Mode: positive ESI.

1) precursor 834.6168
57.070	16	C4H9+
59.050	100	C3H7O+
87.081	11	C5H11O+
89.060	29	C4H9O2+
91.888	9
101.060	8	C5H9O2+
101.096	14	C6H13O+
103.076	25	C5H11O2+
145.123	9	C8H17O2+
159.138	31	C9H19O2+
Assignment: C41H88NO15+; most likely C41H84O15 as [M+NH4]+. No structure assigned. Estimated probability 0.75. Elutes at 323 s.

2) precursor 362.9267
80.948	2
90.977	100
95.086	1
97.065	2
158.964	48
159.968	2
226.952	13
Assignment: Likely salt cluster ion: C5H5O10Na6+. Estimated probability 0.94. Elutes at 320 s.

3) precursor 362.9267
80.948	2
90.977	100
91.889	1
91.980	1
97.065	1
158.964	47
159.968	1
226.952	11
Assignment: Likely salt cluster ion: C5H5O10Na6+. Estimated probability 0.94. Elutes at 344 s.

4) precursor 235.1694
57.070	19	C4H9+ (piece *C(C)(C)C)
90.977	10
123.896	3
135.009	4
137.097	3	C9H13O+
152.071	3
172.978	7
179.107	31	C11H15O2+ (piece *c1cc(C=O)cc(C(C)(C)C)c1O)
223.118	3
235.169	100	precursor
Assignment: Likely 3,5-Ditert-butyl-4-hydroxybenzaldehyde, CC(C)(C)c1cc(C=O)cc(C(C)(C)C)c1O (C15H22O2, [M+H]+). Estimated probability 0.82. Elutes at 325 s.
Candidates for C15H22O2 [M+H]+, with the chance of each: 3,5-Ditert-butyl-4-hydroxybenzaldehyde, CC(C)(C)c1cc(C=O)cc(C(C)(C)C)c1O: 0.82 | 3,5-Di-tert-butylsalicylaldehyde, CC(C)(C)c1cc(C=O)c(O)c(C(C)(C)C)c1: 0.08 | other: 0.10

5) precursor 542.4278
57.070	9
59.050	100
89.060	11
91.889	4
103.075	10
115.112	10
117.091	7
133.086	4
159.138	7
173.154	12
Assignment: Fragments with one fitting formula: 173.154 C10H21O2+, 159.138 C9H19O2+, 117.091 C6H13O2+, 115.112 C7H15O+, 103.075 C5H11O2+, 89.060 C4H9O2+, 59.050 C3H7O+, 57.070 C4H9+. Elutes at 314 s.

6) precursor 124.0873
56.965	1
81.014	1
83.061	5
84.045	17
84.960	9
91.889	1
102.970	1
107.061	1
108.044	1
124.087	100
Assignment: Tentative composition C6H10N3+. Elutes at 331 s.

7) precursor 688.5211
57.070	13	C4H9+
59.050	100	C3H7O+
87.081	6	C5H11O+
89.060	15	C4H9O2+
101.096	6	C6H13O+
103.076	15	C5H11O2+
115.112	10	C7H15O+
117.091	5	C6H13O2+
159.138	14	C9H19O2+
173.154	9	C10H21O2+
Assignment: C34H74NO12+; most likely C34H70O12 as [M+NH4]+. No structure assigned. Class: Organooxygen compounds. Estimated probability 0.88. Elutes at 319 s.

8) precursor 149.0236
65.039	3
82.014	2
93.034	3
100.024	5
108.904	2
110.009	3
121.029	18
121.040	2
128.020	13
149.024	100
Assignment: The ion is C8H5O3+. Possibly formed in the source. Elutes at 343 s.

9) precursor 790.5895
55.055	10	C4H7+
57.070	18	C4H9+
59.050	100	C3H7O+
87.081	7	C5H11O+
89.060	25	C4H9O2+
101.096	14	C6H13O+
103.075	29	C5H11O2+
115.112	9	C7H15O+
145.123	8	C8H17O2+
159.138	26	C9H19O2+
Assignment: C39H84NO14+; most likely C39H80O14 as [M+NH4]+. No structure assigned. Class: Organooxygen compounds. Estimated probability 0.79. Elutes at 327 s.

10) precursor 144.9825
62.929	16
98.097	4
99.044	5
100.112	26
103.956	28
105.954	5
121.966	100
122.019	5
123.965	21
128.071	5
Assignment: Reads as inorganic or metal-containing ion. A better scan would help confirm this. Estimated probability 0.78. Elutes at 333 s.

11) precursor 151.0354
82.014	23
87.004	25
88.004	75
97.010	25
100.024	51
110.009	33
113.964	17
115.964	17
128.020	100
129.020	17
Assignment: Likely magnesium adduct ion: MgC5H7N2O2+. A better scan would help confirm this. Estimated probability 0.77. Elutes at 335 s.

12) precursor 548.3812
69.070	41	C5H9+
97.101	29	C7H13+
125.096	52	C8H13O+
171.102	25	C9H15O3+
189.113	55	C9H17O4+
257.175	100	C14H25O4+
258.178	16
343.248	22	C19H35O5+
427.269	18
513.344	21	C28H49O8+
Assignment: C28H54NO9+; most likely C28H50O9 as [M+NH4]+. No structure assigned. Estimated probability 0.76. Elutes at 328 s.

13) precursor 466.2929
67.055	6	C5H7+
69.070	7	C5H9+
81.070	11	C6H9+
95.086	7	C7H11+
109.101	7	C8H13+
113.000	35	CH6O4P+
169.026	100	C4H10O5P+
263.237	8	C18H31O+
337.274	26	C21H37O3+
338.277	6
Assignment: Tentatively CCCCCC=CCC=CCCCCCCCC(=O)OCC(O)COP(=O)(O)OC or a related isomer (C22H41O7P, [M+NH4]+). Class: Glycerophospholipids. Estimated probability 0.57. Elutes at 336 s.
Candidates for C22H41O7P [M+NH4]+, with the chance of each: CCCCCC=CCC=CCCCCCCCC(=O)OCC(O)COP(=O)(O)OC: 0.57 | other: 0.43

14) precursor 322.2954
57.070	41	C4H9+
71.086	41	C5H11+
85.101	28	C6H13+
89.060	100
107.070	12	C4H11O3+
133.086	24
149.024	33
151.097	57	C6H15O4+
299.062	11
305.269	19	C17H37O4+
Assignment: Tentatively 2-[2-(2-undecoxyethoxy)ethoxy]ethanol, CCCCCCCCCCCOCCOCCOCCO or a related isomer (C17H36O4, [M+NH4]+). Class: Organooxygen compounds. Estimated probability 0.70. Elutes at 342 s.
Candidates for C17H36O4 [M+NH4]+, with the chance of each: 2-[2-(2-undecoxyethoxy)ethoxy]ethanol, CCCCCCCCCCCOCCOCCOCCO: 0.70 | other: 0.30

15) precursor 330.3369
57.070	6	C4H9+
83.086	6	C6H11+
88.076	7	C4H10NO+
97.101	7	C7H13+
98.984	12
106.087	7	C4H12NO2+
277.217	6
295.227	7
312.327	6	C20H42NO+
330.337	100	precursor
Assignment: Tentative composition C20H44NO2+. Estimated probability 0.70. Elutes at 326 s.
Candidates, with the chance of each: eicosanoate, CCCCCCCCCCCCCCCCCCCC(=O)O as [M+NH4]+: 0.30 | 20-aminoicosane-1,9-diol, NCCCCCCCCCCCC(O)CCCCCCCCO as [M+H]+: 0.05 | other: 0.65

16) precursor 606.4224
69.070	64	C5H9+
97.101	56	C7H13+
125.096	100	C8H13O+
171.102	60	C9H15O3+
189.113	91	C9H17O4+
229.144	47	C12H21O4+
239.164	27	C14H23O3+
257.175	74	C14H25O4+
315.217	69	C17H31O5+
343.248	42	C19H35O5+
Assignment: C31H60NO10+; most likely C31H56O10 as [M+NH4]+. No structure assigned. Estimated probability 0.84. Elutes at 339 s.

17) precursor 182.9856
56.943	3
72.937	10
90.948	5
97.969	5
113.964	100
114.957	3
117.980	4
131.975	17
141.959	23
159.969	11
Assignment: Reads as inorganic or metal-containing ion. Estimated probability 0.80. Elutes at 342 s.

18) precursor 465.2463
64.978	6
81.070	6	C6H9+
91.890	5
95.086	6	C7H11+
109.101	5	C8H13+
113.000	10
169.026	45
263.237	5	C18H31O+
337.274	12	C21H37O3+
465.246	100	precursor
Assignment: C23H38NaO8+; most likely C23H38O8 as [M+Na]+. No structure assigned. This ion alone may not settle the call. Estimated probability 0.89. Elutes at 338 s.

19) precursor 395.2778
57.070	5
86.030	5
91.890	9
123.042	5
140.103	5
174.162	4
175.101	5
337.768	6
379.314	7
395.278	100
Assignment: Tentative composition C21H40NaO5+. This ion alone may not settle the call. Elutes at 334 s.

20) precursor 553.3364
59.050	11	C3H7O+
64.978	4
89.060	13	C4H9O2+
91.888	5
95.086	3	C7H11+
133.086	5	C6H13O3+
133.960	3
145.123	3	C8H17O2+
297.168	4	C14H26NaO5+
553.336	100	precursor
Assignment: Tentative composition C28H50NaO9+. This ion alone may not settle the call. Estimated probability 0.67. Elutes at 330 s.

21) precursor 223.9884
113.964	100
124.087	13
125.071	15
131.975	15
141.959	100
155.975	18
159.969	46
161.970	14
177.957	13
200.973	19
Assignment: Reads as inorganic or metal-containing ion. Estimated probability 0.80. Elutes at 336 s.

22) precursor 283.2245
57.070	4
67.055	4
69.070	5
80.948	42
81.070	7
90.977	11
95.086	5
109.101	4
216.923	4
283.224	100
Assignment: The ion is C15H32NaO3+. This ion alone may not settle the call. Elutes at 343 s.

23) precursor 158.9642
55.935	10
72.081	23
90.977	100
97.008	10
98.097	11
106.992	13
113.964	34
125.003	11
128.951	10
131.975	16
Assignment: Reads as inorganic or metal-containing ion. A better scan would help confirm this. Estimated probability 0.78. Elutes at 314 s.

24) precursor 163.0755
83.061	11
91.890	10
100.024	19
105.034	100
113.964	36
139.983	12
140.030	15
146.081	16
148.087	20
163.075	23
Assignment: The ion is C10H11O2+. Elutes at 334 s.

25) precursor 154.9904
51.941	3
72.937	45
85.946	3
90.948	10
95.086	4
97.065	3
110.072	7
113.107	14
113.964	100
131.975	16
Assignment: Reads as inorganic or metal-containing ion. Estimated probability 0.80. Elutes at 328 s.

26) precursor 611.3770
59.050	16	C3H7O+
69.070	9	C5H9+
89.060	19	C4H9O2+
97.101	11	C7H13+
125.096	20	C8H13O+
189.112	9	C9H17O4+
297.167	68	C14H26NaO5+
298.171	10
337.199	17	C17H30NaO5+
611.377	100	precursor
Assignment: C31H56NaO10+; most likely C31H56O10 as [M+Na]+. No structure assigned. Estimated probability 0.77. Elutes at 340 s.

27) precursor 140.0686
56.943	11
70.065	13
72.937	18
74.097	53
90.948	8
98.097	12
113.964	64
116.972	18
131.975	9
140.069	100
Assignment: Fragments with one fitting formula: 70.065 C4H8N+. Elutes at 344 s.

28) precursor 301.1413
81.070	4	C6H9+
89.060	4
90.977	7
95.086	7	C7H11+
97.065	5	C6H9O+
137.097	5	C9H13O+
149.133	4	C11H17+
164.921	4
187.151	4
301.141	100	precursor
Assignment: Tentative composition C16H22NaO4+. A better scan would help confirm this. Estimated probability 0.69. Elutes at 344 s.

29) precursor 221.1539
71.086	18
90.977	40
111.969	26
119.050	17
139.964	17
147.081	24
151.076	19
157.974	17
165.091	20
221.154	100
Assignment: Tentative composition C14H21O2+. Elutes at 329 s.

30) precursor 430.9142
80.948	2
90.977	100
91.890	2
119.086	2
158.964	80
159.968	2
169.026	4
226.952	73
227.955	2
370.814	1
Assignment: Likely salt cluster ion: C6H6O12Na7+. Estimated probability 0.84. Elutes at 333 s.

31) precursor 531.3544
69.070	33	C5H9+
97.101	26	C7H13+
125.096	40	C8H13O+
171.102	30	C9H15O3+
189.113	51	C9H17O4+
257.175	100	C14H25O4+
258.179	16
343.248	23	C19H35O5+
427.270	15	C23H39O7+
513.344	18	C28H49O8+
Assignment: Tentative composition C28H51O9+. Estimated probability 0.56. Elutes at 330 s.
Candidates for C28H50O9 [M+H]+, with the chance of each: CC(C)(CO)COC(=O)CCCCCCCC(=O)OCC(C)(C)COC(=O)CCCCCCCC(=O)O (in silico): 0.10 | other: 0.90

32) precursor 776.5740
57.070	17	C4H9+
59.050	100	C3H7O+
87.081	8	C5H11O+
89.060	26	C4H9O2+
101.096	11	C6H13O+
103.075	25	C5H11O2+
115.112	9	C7H15O+
133.086	7	C6H13O3+
145.123	6	C8H17O2+
159.138	27	C9H19O2+
Assignment: C38H82NO14+; most likely C38H78O14 as [M+NH4]+. No structure assigned. Estimated probability 0.79. Elutes at 311 s.

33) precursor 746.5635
57.070	11	C4H9+
59.050	100	C3H7O+
87.081	8	C5H11O+
89.060	9	C4H9O2+
101.060	5	C5H9O2+
101.096	7	C6H13O+
103.076	18	C5H11O2+
115.112	7	C7H15O+
159.138	17	C9H19O2+
173.154	9	C10H21O2+
Assignment: C37H80NO13+; most likely C37H76O13 as [M+NH4]+. No structure assigned. Class: Organooxygen compounds. Estimated probability 0.74. Elutes at 332 s.

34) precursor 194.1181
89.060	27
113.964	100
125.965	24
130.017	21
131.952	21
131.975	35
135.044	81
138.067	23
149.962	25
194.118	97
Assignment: Tentative composition C11H16NO2+. A better scan would help confirm this. Some main peaks are unassigned, so the spectrum may be mixed. Elutes at 346 s.

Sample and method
Species: Homo sapiens
MS platform: Q Exactive
Study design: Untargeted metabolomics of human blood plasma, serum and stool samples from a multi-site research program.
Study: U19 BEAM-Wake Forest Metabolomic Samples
Tags: Serum, Plasma, Fecal
